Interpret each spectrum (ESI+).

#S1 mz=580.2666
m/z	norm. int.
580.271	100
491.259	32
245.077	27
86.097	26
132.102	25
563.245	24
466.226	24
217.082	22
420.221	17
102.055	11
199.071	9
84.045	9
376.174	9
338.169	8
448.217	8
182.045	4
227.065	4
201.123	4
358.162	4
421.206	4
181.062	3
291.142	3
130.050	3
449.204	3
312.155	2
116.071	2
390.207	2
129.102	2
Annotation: Fragments with one fitting formula: 132.102 C6H14NO2+, 130.050 C5H8NO3+, 129.102 C6H13N2O+, 116.071 C5H10NO2+, 102.055 C4H8NO2+, 86.097 C5H12N+, 84.045 C4H6NO+. Commonly read as 86.097 (leucine or isoleucine immonium), 84.045 (glutamate or glutamine fragment), though other structures fit. RT = 1.0 min

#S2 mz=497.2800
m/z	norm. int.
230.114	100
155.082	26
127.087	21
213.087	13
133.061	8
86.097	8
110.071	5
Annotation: Fragments with one fitting formula: 155.082 C7H11N2O2+, 127.087 C6H11N2O+, 86.097 C5H12N+. RT = 1.7 min

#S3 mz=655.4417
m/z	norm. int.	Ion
229.155	100	C11H21N2O3+
328.223	77	C16H30N3O4+
197.128	17	C10H17N2O2+
169.134	13	C9H17N2O+
116.071	6	C5H10NO2+
86.097	4
Annotation: Likely formula C16H29N3O4 ([2M+H]+, ion C32H59N6O8+). This ion alone may not settle the call. Estimated probability 0.82. RT = 1.9 min

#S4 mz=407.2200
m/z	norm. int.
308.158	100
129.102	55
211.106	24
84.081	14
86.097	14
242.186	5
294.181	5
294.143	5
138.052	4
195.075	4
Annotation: Fragments with one fitting formula: 129.102 C6H13N2O+, 86.097 C5H12N+, 84.081 C5H10N+. RT = 2.0 min

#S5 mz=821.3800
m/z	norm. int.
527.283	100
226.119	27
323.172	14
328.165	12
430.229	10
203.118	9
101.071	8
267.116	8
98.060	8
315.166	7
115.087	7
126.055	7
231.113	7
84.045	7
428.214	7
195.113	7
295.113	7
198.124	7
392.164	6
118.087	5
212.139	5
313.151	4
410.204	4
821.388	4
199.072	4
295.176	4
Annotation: Fragments with one fitting formula: 126.055 C6H8NO2+, 118.087 C5H12NO2+, 115.087 C5H11N2O+, 101.071 C4H9N2O+, 98.060 C5H8NO+, 84.045 C4H6NO+. RT = 2.1 min

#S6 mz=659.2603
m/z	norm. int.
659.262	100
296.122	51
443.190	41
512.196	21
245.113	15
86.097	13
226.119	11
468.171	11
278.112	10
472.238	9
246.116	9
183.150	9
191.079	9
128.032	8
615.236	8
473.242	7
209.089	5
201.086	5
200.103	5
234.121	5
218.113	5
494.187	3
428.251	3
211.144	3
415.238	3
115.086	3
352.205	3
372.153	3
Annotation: Fragments with one fitting formula: 115.086 C5H11N2O+, 86.097 C5H12N+. Commonly read as 86.097 (leucine or isoleucine immonium), though other structures fit. RT = 2.2 min

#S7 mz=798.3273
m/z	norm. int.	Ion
798.328	100	C35H49N7NaO13+ precursor
459.185	36
372.154	20
362.132	15
275.100	14	C12H16N2NaO4+
397.185	11
290.147	10
441.176	8
197.128	4	C10H17N2O2+
711.294	4	C32H44N6NaO11+ (loss of C3H5NO2)
212.102	4
133.086	3	C6H13O3+
102.055	3	C4H8NO2+
780.319	3	C35H47N7NaO12+ (loss of H2O)
568.239	3
183.150	3	C10H19N2O+
89.060	3	C4H9O2+
354.145	2
326.136	2
197.093	2	C9H13N2O3+
86.096	2	C5H12N+
211.144	2	C11H19N2O2+
268.287	2
229.155	2	C11H21N2O3+
Annotation: Likely formula C35H49N7O13 ([M+Na]+, ion C35H49N7NaO13+). Likely class: Polypeptides. This ion alone may not settle the call. Estimated probability 0.89. RT = 2.4 min

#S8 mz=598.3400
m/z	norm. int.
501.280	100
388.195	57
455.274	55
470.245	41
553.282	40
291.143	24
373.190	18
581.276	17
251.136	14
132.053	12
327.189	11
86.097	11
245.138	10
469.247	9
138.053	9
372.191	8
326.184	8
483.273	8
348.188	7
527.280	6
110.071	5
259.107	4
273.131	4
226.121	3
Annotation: Precursor loses C2H7N to 553.282. Fragments with one fitting formula: 86.097 C5H12N+. RT = 2.4 min

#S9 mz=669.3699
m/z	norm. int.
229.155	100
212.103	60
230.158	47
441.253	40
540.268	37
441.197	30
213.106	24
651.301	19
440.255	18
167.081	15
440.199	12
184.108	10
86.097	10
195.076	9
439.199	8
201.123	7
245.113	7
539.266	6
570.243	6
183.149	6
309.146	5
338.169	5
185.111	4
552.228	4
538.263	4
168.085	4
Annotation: Fragments with one fitting formula: 167.081 C8H11N2O2+, 86.097 C5H12N+. RT = 2.5 min

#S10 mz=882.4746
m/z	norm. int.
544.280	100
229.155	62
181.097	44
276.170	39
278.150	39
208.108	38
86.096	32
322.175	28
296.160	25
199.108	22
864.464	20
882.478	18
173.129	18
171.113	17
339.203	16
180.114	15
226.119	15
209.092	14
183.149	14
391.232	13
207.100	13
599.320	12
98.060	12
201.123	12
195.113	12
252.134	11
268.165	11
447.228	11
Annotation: Precursor loses H2O to 864.464. Fragments with one fitting formula: 173.129 C8H17N2O2+, 171.113 C8H15N2O2+, 98.060 C5H8NO+, 86.096 C5H12N+. Commonly read as 86.096 (leucine or isoleucine immonium), though other structures fit. RT = 2.6 min

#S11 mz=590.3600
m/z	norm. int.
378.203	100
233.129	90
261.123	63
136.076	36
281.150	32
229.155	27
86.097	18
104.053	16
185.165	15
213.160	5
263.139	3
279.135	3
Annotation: Fragments with one fitting formula: 136.076 C8H10NO+, 86.097 C5H12N+. Commonly read as 136.076 (tyrosine immonium), 86.097 (leucine or isoleucine immonium), though other structures fit. RT = 2.6 min

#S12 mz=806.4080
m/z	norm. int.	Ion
245.113	100	C10H17N2O5+
120.081	23	C8H10N+
217.134	21	C13H17N2O+
489.234	16	C24H33N4O7+
219.150	14	C13H19N2O+
169.097	8	C8H13N2O2+
247.145	8	C14H19N2O2+
229.155	7	C11H21N2O3+
141.102	7	C7H13N2O+
316.166	4	C17H22N3O3+
560.274	4
392.188	4
118.087	3
Annotation: [M+H]+ of C41H55N7O10; a weak lead is CC(NC(=O)C(NC(=O)C(N)Cc1ccccc1)C(C)C)C(=O)N1CCCC1C(=O)NC(Cc1ccccc1)C(=O)N1CCCC1C(=O)NC(CCC(=O)O)C(=O)O or something close to it. Likely class: Carboxylic acids and derivatives. Estimated probability 0.52. RT = 2.8 min.
Candidates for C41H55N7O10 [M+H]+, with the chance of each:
- 0.24 CC(NC(=O)C(NC(=O)C(N)Cc1ccccc1)C(C)C)C(=O)N1CCCC1C(=O)NC(Cc1ccccc1)C(=O)N1CCCC1C(=O)NC(CCC(=O)O)C(=O)O
- 0.76 none of these

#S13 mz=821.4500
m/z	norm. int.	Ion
169.134	100	C9H17N2O+
215.140	82	C10H19N2O3+
437.205	39
338.134	24
409.209	23
272.160	21
127.087	20	C6H11N2O+
155.082	20	C7H11N2O2+
183.149	16	C10H19N2O+
86.097	14	C5H12N+
197.129	13	C10H17N2O2+
385.246	12
229.155	12	C11H21N2O3+
211.144	6	C11H19N2O2+
581.365	6
550.287	6
166.087	6	C9H12NO2+
607.312	6
84.045	5	C4H6NO+
339.202	5
575.321	5
120.081	4
356.150	3
268.101	3
433.511	3
85.870	3
180.018	3
247.074	3
Annotation: Tentative composition C40H62N8NaO9+. This ion alone may not settle the call. Estimated probability 0.61. RT = 2.8 min

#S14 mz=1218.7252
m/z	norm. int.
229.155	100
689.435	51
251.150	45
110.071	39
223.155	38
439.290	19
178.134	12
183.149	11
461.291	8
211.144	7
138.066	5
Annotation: Fragments with one fitting formula: 138.066 C6H8N3O+, 110.071 C5H8N3+. Commonly read as 110.071 (histidine immonium), though other structures fit. RT = 2.8 min

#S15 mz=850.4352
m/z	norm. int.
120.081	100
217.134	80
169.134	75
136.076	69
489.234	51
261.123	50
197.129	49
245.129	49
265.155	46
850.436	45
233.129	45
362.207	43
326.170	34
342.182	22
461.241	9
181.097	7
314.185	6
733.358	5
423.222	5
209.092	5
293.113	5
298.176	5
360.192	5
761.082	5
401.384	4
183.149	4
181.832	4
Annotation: Fragments with one fitting formula: 169.134 C9H17N2O+, 136.076 C8H10NO+, 120.081 C8H10N+. Commonly read as 136.076 (tyrosine immonium), 120.081 (phenylalanine immonium), though other structures fit. RT = 2.9 min

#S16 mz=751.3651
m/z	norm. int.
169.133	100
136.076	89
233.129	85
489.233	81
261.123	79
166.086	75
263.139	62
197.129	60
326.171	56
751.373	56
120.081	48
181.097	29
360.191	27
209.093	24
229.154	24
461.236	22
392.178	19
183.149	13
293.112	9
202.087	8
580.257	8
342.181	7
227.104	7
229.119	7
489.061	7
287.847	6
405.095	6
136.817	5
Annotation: Fragments with one fitting formula: 169.133 C9H17N2O+, 136.076 C8H10NO+, 120.081 C8H10N+. Commonly read as 136.076 (tyrosine immonium), 120.081 (phenylalanine immonium), though other structures fit. RT = 3.1 min

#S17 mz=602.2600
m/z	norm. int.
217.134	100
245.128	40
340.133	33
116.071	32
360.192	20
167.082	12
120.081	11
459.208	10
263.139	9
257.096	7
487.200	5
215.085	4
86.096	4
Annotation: Fragments with one fitting formula: 167.082 C8H11N2O2+, 120.081 C8H10N+, 116.071 C5H10NO2+. RT = 3.1 min

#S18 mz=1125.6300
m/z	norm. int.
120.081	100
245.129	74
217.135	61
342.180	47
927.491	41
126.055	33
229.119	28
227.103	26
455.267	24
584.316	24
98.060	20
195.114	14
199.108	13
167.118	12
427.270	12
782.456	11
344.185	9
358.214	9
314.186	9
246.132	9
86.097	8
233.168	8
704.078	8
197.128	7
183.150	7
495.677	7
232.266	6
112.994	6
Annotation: Fragments with one fitting formula: 167.118 C9H15N2O+, 126.055 C6H8NO2+, 120.081 C8H10N+, 98.060 C5H8NO+, 86.097 C5H12N+. Commonly read as 120.081 (phenylalanine immonium), though other structures fit. RT = 3.2 min

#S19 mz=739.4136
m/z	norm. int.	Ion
229.155	100	C11H21N2O3+
273.134	100
301.130	65
398.183	34
183.149	26	C10H19N2O+
439.294	11
206.056	6	C9H8N3O3+
211.145	4	C11H19N2O2+
612.217	4
730.294	4
383.969	3
340.024	3
Annotation: Likely formula C37H54N8O8 ([M+H]+, ion C37H55N8O8+). Estimated probability 0.80. RT = 4.1 min

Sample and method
Listed for the study as a whole: Pseudomonas, Bacillus
Instrument: Q Exactive
Medium: LB
Time: 24 hours
Study: Pseud Bac timecourse
